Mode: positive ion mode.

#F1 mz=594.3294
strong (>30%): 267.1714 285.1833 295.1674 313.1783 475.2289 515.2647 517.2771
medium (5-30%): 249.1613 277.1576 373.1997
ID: Candidate ion formulas, none certain: C31H48NO10+ (score 0.15, explains 100%). Retention 487 s.

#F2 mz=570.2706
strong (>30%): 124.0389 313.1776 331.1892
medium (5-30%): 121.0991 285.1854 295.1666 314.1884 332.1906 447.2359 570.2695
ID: C31H40NO9+; most likely C31H39NO9 as [M+H]+. No structure assigned. Retention 272 s.
Annotated peaks: 121.0991 = C9H13+; 124.0389 = C6H6NO2+; 285.1854 = C19H25O2+; 295.1666 = C20H23O2+; 313.1776 = C20H25O3+; 314.1884 = C23H24N+; 331.1892 = C20H27O4+; 447.2359 = C25H35O7+ (C6H5NO2 lost); 570.2695 = C31H40NO9+ (precursor)

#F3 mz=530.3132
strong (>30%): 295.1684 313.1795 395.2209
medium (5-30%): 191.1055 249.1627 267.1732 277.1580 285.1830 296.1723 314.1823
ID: No annotation. Retention 554 s.

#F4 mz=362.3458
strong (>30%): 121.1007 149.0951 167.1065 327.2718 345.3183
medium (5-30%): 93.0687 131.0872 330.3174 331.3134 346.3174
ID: Precursor loses NH3 to 345.3183, CH4O to 330.3174. Candidate ion formulas, none certain: C24H44NO+ (score 0.41, explains 49%). Retention 1064 s.

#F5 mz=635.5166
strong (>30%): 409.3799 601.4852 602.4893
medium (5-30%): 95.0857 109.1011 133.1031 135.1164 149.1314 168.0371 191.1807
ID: Best ion formula, uncertain: C41H67N2O3+. Another ion of the same compound would help confirm this. Retention 1176 s.
Annotated peaks: 95.0857 = C7H11+; 109.1011 = C8H13+; 135.1164 = C10H15+; 149.1314 = C11H17+; 191.1807 = C14H23+

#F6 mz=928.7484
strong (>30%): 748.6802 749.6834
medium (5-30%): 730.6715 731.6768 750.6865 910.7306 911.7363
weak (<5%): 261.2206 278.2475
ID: Precursor loses H2O to 910.7306, C6H12O6 to 748.6802. Retention 1126 s.

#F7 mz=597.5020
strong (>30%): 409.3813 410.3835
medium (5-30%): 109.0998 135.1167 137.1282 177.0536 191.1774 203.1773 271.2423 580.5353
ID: No annotation. Retention 1032 s.

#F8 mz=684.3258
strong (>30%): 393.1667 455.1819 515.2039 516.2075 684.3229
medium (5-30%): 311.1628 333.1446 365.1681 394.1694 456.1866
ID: Candidate ion formulas, none certain: C33H50NO14+ (score 0.10, explains 97%). Retention 735 s.

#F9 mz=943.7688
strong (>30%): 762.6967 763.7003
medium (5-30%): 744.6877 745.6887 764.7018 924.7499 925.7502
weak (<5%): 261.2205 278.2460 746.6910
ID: A weak lead: HexCer 48:2;O5, C54H103NO11, [M+H]+. What was isolated is the M+1 isotope of that ion. Retention 1160 s.

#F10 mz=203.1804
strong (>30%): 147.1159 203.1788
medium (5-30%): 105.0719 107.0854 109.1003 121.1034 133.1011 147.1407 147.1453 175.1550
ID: The ion is C15H23+. Retention 1172 s.

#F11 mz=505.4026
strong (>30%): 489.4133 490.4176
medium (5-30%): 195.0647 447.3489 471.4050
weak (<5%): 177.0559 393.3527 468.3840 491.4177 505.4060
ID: Best ion formula, uncertain: C30H53N2O4+. Another ion of the same compound would help confirm this. Some main peaks are unassigned, so the spectrum may be mixed. Retention 1022 s.

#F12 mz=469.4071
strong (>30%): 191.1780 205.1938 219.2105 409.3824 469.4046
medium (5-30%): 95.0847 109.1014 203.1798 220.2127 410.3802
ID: Best ion formula, uncertain: C32H53O2+. A better scan would help confirm this. Retention 988 s.
Structure candidates for C32H52O2 [M+H]+, most likely first: beta-amyrin acetate, CC(=O)OC1CCC2(C)C(CCC3(C)C2CC=C2C4CC(C)(C)CCC4(C)CCC23C)C1(C)C 8%; CC(=O)OC1CCC2(C)C(CCC3(C)C2CC=C2C4C(C)C(C)CCC4(C)CCC23C)C1(C)C 6%; not listed 86%
Annotated peaks: 95.0847 = C7H11+; 109.1014 = C8H13+; 191.1780 = C14H23+; 203.1798 = C15H23+; 205.1938 = C15H25+; 219.2105 = C16H27+; 409.3824 = C30H49+ (C2H4O2 lost); 469.4046 = C32H53O2+ (precursor)

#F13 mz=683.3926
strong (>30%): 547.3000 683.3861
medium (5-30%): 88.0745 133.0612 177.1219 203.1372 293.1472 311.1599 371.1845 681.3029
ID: Best ion formula, uncertain: C38H60KO8+. Another ion of the same compound would help confirm this. Retention 673 s.

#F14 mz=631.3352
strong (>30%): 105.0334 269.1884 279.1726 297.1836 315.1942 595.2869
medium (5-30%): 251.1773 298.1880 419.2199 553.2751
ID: C34H48NO10+; most likely C34H44O10 as [M+NH4]+. No structure assigned. What was isolated is the M+1 isotope of that ion. Retention 440 s.

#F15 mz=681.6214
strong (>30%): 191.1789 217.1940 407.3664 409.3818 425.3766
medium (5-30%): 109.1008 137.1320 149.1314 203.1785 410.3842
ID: C46H81O3+; most likely C46H80O3 as [M+H]+. No structure assigned. Retention 1150 s.
Annotated peaks: 109.1008 = C8H13+; 137.1320 = C10H17+; 149.1314 = C11H17+; 191.1789 = C14H23+; 203.1785 = C15H23+; 217.1940 = C16H25+; 407.3664 = C30H47+; 409.3818 = C30H49+; 425.3766 = C30H49O+

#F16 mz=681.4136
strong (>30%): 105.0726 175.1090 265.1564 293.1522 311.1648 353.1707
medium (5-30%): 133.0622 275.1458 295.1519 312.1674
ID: Best ion formula, uncertain: C39H57N2O8+. Another ion of the same compound would help confirm this. Retention 723 s.
Annotated peaks: 133.0622 = C4H9N2O3+; 175.1090 = C7H15N2O3+; 275.1458 = C13H23O6+; 311.1648 = C20H23O3+

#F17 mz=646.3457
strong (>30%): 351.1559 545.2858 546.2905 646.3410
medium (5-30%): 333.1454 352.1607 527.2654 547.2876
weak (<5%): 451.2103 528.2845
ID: Candidate ion formulas, none certain: C31H52NO13+ (score 0.20, explains 93%). Retention 722 s.

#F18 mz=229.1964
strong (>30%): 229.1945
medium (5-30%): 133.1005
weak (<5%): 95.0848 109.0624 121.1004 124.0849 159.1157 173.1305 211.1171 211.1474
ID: Best ion formula, uncertain: C17H25+. This spectrum alone may not be enough to confirm it. Retention 1169 s.

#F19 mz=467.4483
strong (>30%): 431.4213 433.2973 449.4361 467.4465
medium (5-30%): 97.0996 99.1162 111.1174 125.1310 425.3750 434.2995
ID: Precursor loses H2O to 449.4361. Fragments with one fitting formula: 125.1310 C9H17+, 111.1174 C8H15+, 99.1162 C7H15+, 97.0996 C7H13+. Retention 1057 s.

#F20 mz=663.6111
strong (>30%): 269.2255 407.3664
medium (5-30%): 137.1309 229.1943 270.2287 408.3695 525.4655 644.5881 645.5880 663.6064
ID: Candidate ion formulas, none certain: C46H79O2+ (score 0.35, explains 87%). Retention 1072 s.

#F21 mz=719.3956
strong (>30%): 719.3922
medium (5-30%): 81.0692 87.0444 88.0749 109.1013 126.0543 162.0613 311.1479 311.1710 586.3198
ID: Fragments with one fitting formula: 88.0749 C4H10NO+, 87.0444 C4H7O2+. Retention 735 s.

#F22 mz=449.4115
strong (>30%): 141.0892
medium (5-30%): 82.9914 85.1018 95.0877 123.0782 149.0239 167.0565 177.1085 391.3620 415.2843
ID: Fragments with one fitting formula: 85.1018 C6H13+. Candidate ion formulas, none certain: C28H53N2O2+ (score 0.12, explains 32%). Retention 1107 s.

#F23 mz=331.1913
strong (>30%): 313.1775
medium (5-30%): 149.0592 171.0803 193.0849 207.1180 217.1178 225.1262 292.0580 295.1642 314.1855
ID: C20H27O4+; most likely C20H26O4 as [M+H]+. No structure assigned. Retention 974 s.
Annotated peaks: 149.0592 = C9H9O2+ (C11H18O2 lost); 171.0803 = C12H11O+ (C8H16O3 lost); 193.0849 = C11H13O3+ (C9H14O lost); 225.1262 = C16H17O+ (C4H10O3 lost); 313.1775 = C20H25O3+ (H2O lost)

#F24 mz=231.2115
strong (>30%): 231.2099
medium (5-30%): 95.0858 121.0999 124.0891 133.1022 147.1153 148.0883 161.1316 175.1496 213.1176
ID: Best ion formula, uncertain: C17H27+. Retention 1082 s.

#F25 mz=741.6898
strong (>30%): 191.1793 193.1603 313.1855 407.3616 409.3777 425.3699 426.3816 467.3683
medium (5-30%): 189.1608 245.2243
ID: Not annotated. Retention 1131 s.

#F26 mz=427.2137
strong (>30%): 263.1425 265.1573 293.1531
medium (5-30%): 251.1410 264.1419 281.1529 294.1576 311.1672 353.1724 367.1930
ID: Likely calcium adduct ion: CaC17H39O9+. Retention 406 s.

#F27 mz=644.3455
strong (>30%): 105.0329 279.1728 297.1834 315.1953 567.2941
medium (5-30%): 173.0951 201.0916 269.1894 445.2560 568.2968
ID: C35H50NO10+; most likely C35H46O10 as [M+NH4]+. No structure assigned. A better scan would help confirm this. Retention 415 s.
Annotated peaks: 105.0329 = C7H5O+; 173.0951 = C12H13O+; 201.0916 = C13H13O2+; 269.1894 = C19H25O+; 279.1728 = C20H23O+; 297.1834 = C20H25O2+; 315.1953 = C20H27O3+; 445.2560 = C26H37O6+ (C9H13NO4 lost); 567.2941 = C33H43O8+ (C2H7NO2 lost)

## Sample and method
Acquired on: Maxis II q-TOF
Preparation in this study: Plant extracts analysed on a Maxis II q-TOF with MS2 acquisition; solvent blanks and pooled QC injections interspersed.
Run type: pooled QC
Dataset: Various plant parts
Keywords: Euphorbia, LC-MS
Repository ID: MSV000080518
